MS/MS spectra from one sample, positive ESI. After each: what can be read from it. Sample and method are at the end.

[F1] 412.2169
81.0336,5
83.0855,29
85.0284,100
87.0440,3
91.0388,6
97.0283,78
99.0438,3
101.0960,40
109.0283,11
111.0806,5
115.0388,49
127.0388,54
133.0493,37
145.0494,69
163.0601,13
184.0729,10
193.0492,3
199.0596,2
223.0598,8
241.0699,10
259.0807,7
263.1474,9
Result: [M+NH4]+ of C17H30O10; probably 3-Hexenylvicianoside, CCC=CCCOC1OC(COC2OCC(O)C(O)C2O)C(O)C(O)C1O or a near isomer. Class: Fatty Acyls. Retention time: 2.2 min.
Peaks: 263.1474 C12H23O6+; 223.0598 C11H11O5+; 184.0729 C9H12O4+•; 163.0601 C6H11O5+; 145.0494 C6H9O4+; 133.0493 C5H9O4+; 127.0388 C6H7O3+; 115.0388 C5H7O3+; 111.0806 C7H11O+; 109.0283 C6H5O2+; 101.0960 C6H13O+; 97.0283 C5H5O2+; 91.0388 C3H7O3+; 85.0284 C4H5O2+; 83.0855 C6H11+; 81.0336 C5H5O+
Chance of each structure for C17H30O10 [M+NH4]+: 3-Hexenylvicianoside, CCC=CCCOC1OC(COC2OCC(O)C(O)C2O)C(O)C(O)C1O: 40%; CCC=CCCOC1OC(COC2OC(CO)C(O)C2O)C(O)C(O)C1O: 9%; CCC=CCCOC1OC(COC2OCC(O)(CO)C2O)C(O)C(O)C1O: 4%; other: 47%

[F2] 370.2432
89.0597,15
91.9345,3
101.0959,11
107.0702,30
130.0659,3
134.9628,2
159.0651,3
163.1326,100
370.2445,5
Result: Candidate ion formulas, none certain: C16H36NO8+ 0.81. If right, neutral C16H32O8, [M+NH4]+. If C16H36NO8+: main product ions: 163.1326 C8H19O3+, 107.0702 C4H11O3+, 101.0959 C6H13O+, 89.0597 C4H9O2+. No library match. Retention time: 2.2 min.

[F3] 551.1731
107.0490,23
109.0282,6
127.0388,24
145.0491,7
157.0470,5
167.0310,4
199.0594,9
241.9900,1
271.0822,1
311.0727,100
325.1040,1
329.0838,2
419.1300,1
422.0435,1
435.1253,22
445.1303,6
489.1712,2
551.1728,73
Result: Likely formula C24H32O13 ([M+Na]+, ion C24H32NaO13+). Retention time: 2.4 min.
Peaks: 551.1728 C24H32NaO13+ (precursor); 445.1303 C17H26NaO12+; 435.1253 C19H24NaO10+; 311.0727 C12H16NaO8+; 199.0594 C9H11O5+; 157.0470 C5H10NaO4+; 145.0491 C6H9O4+; 127.0388 C6H7O3+; 109.0282 C6H5O2+; 107.0490 C7H7O+

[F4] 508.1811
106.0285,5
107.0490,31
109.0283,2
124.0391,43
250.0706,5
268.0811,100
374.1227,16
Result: Likely formula C24H29NO11 ([M+H]+, ion C24H30NO11+). Retention time: 2.4 min.
Peaks: 374.1227 C19H20NO7+; 268.0811 C12H14NO6+; 250.0706 C12H12NO5+; 124.0391 C6H6NO2+; 107.0490 C7H7O+; 106.0285 C6H4NO+

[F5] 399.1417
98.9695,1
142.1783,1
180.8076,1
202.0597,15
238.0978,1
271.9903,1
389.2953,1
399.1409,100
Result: Ion formula probably C20H24NaO7+. A better scan would help confirm this. Retention time: 2.5 min.
Peaks: 399.1409 C20H24NaO7+ (precursor); 202.0597 C10H11NaO3+•; 98.9695 CNaO4+

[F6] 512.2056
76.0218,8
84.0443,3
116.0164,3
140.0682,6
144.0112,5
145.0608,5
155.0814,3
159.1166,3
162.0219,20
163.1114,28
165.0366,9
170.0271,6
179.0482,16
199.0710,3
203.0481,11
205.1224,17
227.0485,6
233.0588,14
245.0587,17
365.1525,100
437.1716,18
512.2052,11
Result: Likely formula C23H33N3O8S ([M+H]+, ion C23H34N3O8S+). Class: Carboxylic acids and derivatives. Retention time: 2.5 min.
Peaks: 512.2052 C23H34N3O8S+ (precursor); 437.1716 C21H29N2O6S+; 365.1525 C18H25N2O4S+; 205.1224 C13H17O2+; 170.0271 C7H8NO2S+; 165.0366 C9H9OS+; 163.1114 C11H15O+; 162.0219 C5H8NO3S+; 145.0608 C5H9N2O3+; 144.0112 C5H6NO2S+; 76.0218 C2H6NS+
Chance of each structure for C23H33N3O8S [M+H]+: CCCC(SCC(NC(=O)CCC(N)C(=O)O)C(=O)NCC(=O)O)C1(C)OC(=O)C2=C1CCC=C2: 15%; CC(C)(C)c1ccc(C(CC(=O)O)SCC(NC(=O)CCC(N)C(=O)O)C(=O)NCC(=O)O)cc1 (in silico): 5%; other: 80%

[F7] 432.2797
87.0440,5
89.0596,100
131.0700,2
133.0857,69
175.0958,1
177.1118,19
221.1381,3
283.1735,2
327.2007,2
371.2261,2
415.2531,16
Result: [M+NH4]+ of C18H38O10, probably Nonaethylene glycol, OCCOCCOCCOCCOCCOCCOCCOCCOCCO. Class: Organooxygen compounds. Retention time: 2.1 min.
Peaks: 415.2531 C18H39O10+; 177.1118 C8H17O4+ (piece *CCOCCOCCOCCO); 133.0857 C6H13O3+ (piece *CCOCCOCCO); 89.0596 C4H9O2+ (piece *CCOCCO); 87.0440 C4H7O2+
Chance of each structure for C18H38O10 [M+NH4]+: Nonaethylene glycol, OCCOCCOCCOCCOCCOCCOCCOCCOCCO: 88%; other: 12%

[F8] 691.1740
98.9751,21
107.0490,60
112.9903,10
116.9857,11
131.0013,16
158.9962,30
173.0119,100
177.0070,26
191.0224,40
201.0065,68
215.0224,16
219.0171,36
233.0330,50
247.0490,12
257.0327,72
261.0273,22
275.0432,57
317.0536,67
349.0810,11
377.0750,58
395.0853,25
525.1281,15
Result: Fragments with one fitting formula: 107.0490 C7H7O+. Candidate ion formulas, none certain: C25H41O18P2+ 0.15. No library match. Retention time: 2.1 min.

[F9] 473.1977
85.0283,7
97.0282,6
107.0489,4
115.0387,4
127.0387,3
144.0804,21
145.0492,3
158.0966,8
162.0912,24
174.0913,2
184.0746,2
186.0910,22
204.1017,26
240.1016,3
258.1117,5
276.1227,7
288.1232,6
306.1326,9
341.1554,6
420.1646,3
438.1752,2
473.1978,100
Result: Ion formula probably C20H34NaO11+. Another ion of the same compound would help confirm this. Retention time: 2.3 min.

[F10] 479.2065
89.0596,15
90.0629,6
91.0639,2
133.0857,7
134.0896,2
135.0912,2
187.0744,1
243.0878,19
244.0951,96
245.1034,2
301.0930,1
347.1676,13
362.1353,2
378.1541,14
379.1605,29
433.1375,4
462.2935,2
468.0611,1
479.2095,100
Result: Fragments with one fitting formula: 133.0857 C6H13O3+, 89.0596 C4H9O2+. No confident formula. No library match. Retention time: 2.2 min.

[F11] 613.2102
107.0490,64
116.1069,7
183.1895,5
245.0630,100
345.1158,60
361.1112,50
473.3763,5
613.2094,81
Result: Ion formula probably C26H38NaO15+. Retention time: 2.4 min.
Peaks: 613.2094 C26H38NaO15+ (precursor); 345.1158 C13H22NaO9+; 245.0630 C8H14NaO7+; 107.0490 C7H7O+

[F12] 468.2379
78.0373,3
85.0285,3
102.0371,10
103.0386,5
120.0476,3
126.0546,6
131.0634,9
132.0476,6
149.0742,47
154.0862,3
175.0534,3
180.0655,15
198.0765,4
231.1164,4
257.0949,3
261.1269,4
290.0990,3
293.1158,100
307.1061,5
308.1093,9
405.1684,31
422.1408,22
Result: Fragments with one fitting formula: 126.0546 C6H8NO2+, 103.0386 C4H7O3+. No confident formula. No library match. Retention time: 2.0 min.

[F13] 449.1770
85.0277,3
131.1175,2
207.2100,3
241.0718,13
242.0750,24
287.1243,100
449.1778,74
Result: Precursor loses C6H10O5 to 287.1243. Candidate ion formulas, none certain: C19H33N2O6S2+ 0.52. If right, neutral C19H32N2O6S2, [M+H]+. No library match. Retention time: 2.5 min.

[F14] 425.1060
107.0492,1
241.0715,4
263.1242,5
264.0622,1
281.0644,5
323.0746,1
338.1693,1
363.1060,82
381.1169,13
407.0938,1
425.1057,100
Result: Precursor loses CO2 to 381.1169. Candidate ion formulas, none certain: C13H22N4O10P+ 0.58. If right, neutral C13H21N4O10P, [M+H]+. If C13H22N4O10P+: assigned ions: 381.1169 C12H22N4O8P+, 363.1060 C12H20N4O7P+, 281.0644 C7H14N4O6P+, 263.1242 C10H19N2O6+, 241.0715 C12H9N4O2+. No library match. Retention time: 2.5 min.

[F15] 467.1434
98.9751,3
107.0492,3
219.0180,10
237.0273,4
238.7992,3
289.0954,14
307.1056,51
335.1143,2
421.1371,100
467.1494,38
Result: Reads as metal adduct ion. Retention time: 2.0 min.

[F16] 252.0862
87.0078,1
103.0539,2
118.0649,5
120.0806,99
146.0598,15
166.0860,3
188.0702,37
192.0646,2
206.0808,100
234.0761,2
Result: [M+H]+ of C12H13NO5, probably n-carboxyacetyl-d-phenylalanine, O=C(O)CC(=O)NC(Cc1ccccc1)C(=O)O. Class: Carboxylic acids and derivatives. Retention time: 2.2 min.
Peaks: 206.0808 C11H12NO3+; 188.0702 C11H10NO2+; 146.0598 C9H8NO+; 120.0806 C8H10N+ phenylalanine immonium; 118.0649 C8H8N+
Chance of each structure for C12H13NO5 [M+H]+: n-carboxyacetyl-d-phenylalanine, O=C(O)CC(=O)NC(Cc1ccccc1)C(=O)O: 75%; other: 25%

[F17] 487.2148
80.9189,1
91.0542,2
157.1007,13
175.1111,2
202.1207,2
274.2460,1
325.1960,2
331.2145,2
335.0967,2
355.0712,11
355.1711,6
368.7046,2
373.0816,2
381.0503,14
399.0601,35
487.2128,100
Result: Ion formula probably C21H36NaO11+. Another ion of the same compound would help confirm this. Retention time: 2.5 min.

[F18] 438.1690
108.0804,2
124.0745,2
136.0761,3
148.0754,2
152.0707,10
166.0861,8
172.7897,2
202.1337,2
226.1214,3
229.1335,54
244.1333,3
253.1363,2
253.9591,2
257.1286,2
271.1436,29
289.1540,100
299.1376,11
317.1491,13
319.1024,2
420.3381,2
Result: Fragments with one fitting formula: 152.0707 C8H10NO2+. Candidate ion formulas, none certain: C20H28N3O6S+ 0.42. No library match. Retention time: 2.4 min.

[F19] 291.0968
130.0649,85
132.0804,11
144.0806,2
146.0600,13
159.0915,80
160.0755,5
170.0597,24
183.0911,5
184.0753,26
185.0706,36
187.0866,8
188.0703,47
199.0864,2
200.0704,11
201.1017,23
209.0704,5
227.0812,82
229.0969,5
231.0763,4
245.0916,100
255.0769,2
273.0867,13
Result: [M+H]+ of C14H14N2O5; best candidate, uncertain: Malonyltryptophan, O=C(O)CC(=O)NC(Cc1c[nH]c2ccccc12)C(=O)O. Class: Carboxylic acids and derivatives. Retention time: 2.5 min.
Peaks: 273.0867 C14H13N2O4+; 245.0916 C13H13N2O3+; 231.0763 C12H11N2O3+; 229.0969 C13H13N2O2+; 227.0812 C13H11N2O2+; 209.0704 C13H9N2O+; 201.1017 C12H13N2O+; 200.0704 C12H10NO2+; 188.0703 C11H10NO2+; 187.0866 C11H11N2O+; 185.0706 C11H9N2O+; 184.0753 C12H10NO+; 183.0911 C12H11N2+; 170.0597 C11H8NO+; 160.0755 C10H10NO+; 159.0915 C10H11N2+; 146.0600 C9H8NO+; 132.0804 C9H10N+; 130.0649 C9H8N+
Chance of each structure for C14H14N2O5 [M+H]+: Malonyltryptophan, O=C(O)CC(=O)NC(Cc1c[nH]c2ccccc12)C(=O)O: 68%; other: 32%

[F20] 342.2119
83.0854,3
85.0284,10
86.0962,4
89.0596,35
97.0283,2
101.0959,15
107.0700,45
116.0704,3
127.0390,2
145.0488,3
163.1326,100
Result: [M+NH4]+ of C14H28O8; probably CCCCOCCOCCOC1OC(CO)C(O)C(O)C1O or a near isomer. Retention time: 2.2 min.
Peaks: 163.1326 C8H19O3+; 107.0700 C4H11O3+; 101.0959 C6H13O+; 89.0596 C4H9O2+; 85.0284 C4H5O2+
Chance of each structure for C14H28O8 [M+NH4]+: CCCCOCCOCCOC1OC(CO)C(O)C(O)C1O: 74%; other: 26%

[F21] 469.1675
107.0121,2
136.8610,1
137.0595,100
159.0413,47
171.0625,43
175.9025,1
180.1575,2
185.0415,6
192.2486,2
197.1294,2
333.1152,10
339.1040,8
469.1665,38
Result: [M+Na]+ of C20H30O11; probably CCC(C)(O)C(O)C(=O)OCc1ccc(OC2OC(CO)C(O)C(O)C2O)c(OC)c1 or a near isomer. Class: Organooxygen compounds. Retention time: 2.0 min.
Peaks: 469.1665 C20H30NaO11+ (precursor); 339.1040 C14H20NaO8+; 333.1152 C12H22NaO9+; 185.0415 C6H10NaO5+; 171.0625 C6H12NaO4+; 159.0413 C8H8NaO2+; 137.0595 C8H9O2+
Chance of each structure for C20H30O11 [M+Na]+: CCC(C)(O)C(O)C(=O)OCc1ccc(OC2OC(CO)C(O)C(O)C2O)c(OC)c1: 23%; other: 77%

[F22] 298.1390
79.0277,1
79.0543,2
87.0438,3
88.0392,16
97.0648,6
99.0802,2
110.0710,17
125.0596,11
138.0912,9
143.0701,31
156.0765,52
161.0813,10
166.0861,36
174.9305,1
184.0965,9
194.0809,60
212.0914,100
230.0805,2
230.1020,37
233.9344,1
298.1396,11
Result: Candidate ion formulas, none certain: C13H20N3O5+ 0.66. If right, neutral C13H19N3O5, [M+H]+. If C13H20N3O5+: fragments: 230.1020 C10H16NO5+, 212.0914 C10H14NO4+, 194.0809 C10H12NO3+, 184.0965 C9H14NO3+, 166.0861 C9H12NO2+, 161.0813 C7H13O4+, 156.0765 C6H10N3O2+, 143.0701 C7H11O3+, 138.0912 C8H12NO+, 125.0596 C7H9O2+, 110.0710 C5H8N3+, 97.0648 C6H9O+, 88.0392 C3H6NO2+. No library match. Retention time: 2.0 min.

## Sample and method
Species: Cucumis melo and Bacillus subtilis
Acquired on: Q Exactive
Preparation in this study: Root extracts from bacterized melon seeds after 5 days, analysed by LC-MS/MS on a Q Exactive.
Sample metadata: genotype: fen knockout; time: 5 days; strain: FZB42; setting: root position: inicio; material: seed root
Dataset: Bacterized roots 3
